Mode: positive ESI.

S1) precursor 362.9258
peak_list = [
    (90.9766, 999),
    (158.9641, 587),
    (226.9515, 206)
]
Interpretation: Reads as salt cluster ion (C5H5O10Na6+). tR 6.7 min.

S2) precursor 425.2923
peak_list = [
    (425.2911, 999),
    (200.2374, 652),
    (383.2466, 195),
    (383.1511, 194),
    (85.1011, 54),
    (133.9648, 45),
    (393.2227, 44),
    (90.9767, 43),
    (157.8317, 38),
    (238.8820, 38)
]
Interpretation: Candidate ion formulas, none certain: C30H37N2+ (50% of fragment height). Precursor loses C3H6 to 383.2466. Low-mass fragments fit 85.1011 C6H13+. tR 6.7 min.

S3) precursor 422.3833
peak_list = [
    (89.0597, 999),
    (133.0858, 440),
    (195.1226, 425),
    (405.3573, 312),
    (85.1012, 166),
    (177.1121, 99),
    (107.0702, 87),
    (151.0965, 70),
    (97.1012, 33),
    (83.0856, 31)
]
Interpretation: [M+NH4]+ of C23H48O5; a weak lead is 2-[2-[2-(2-pentadecoxyethoxy)ethoxy]ethoxy]ethanol, CCCCCCCCCCCCCCCOCCOCCOCCOCCO or something close to it. Likely class: Organooxygen compounds. tR 6.7 min.
Candidates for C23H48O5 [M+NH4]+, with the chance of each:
2-[2-[2-(2-pentadecoxyethoxy)ethoxy]ethoxy]ethanol, CCCCCCCCCCCCCCCOCCOCCOCCOCCO: 0.52
none of these: 0.48
Peaks:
m/z 405.3573 C23H49O5+ (NH3 lost)
m/z 195.1226 C8H19O5+
m/z 151.0965 C6H15O4+
m/z 107.0702 C4H11O3+
m/z 85.1012 C6H13+

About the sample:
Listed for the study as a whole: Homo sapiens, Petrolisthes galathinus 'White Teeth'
Mass spectrometer: Q Exactive
Method: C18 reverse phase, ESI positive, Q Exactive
Extract: methanol-water (1:1)
Study: phase2 1000 teeth
Tags: Teeth, Stains
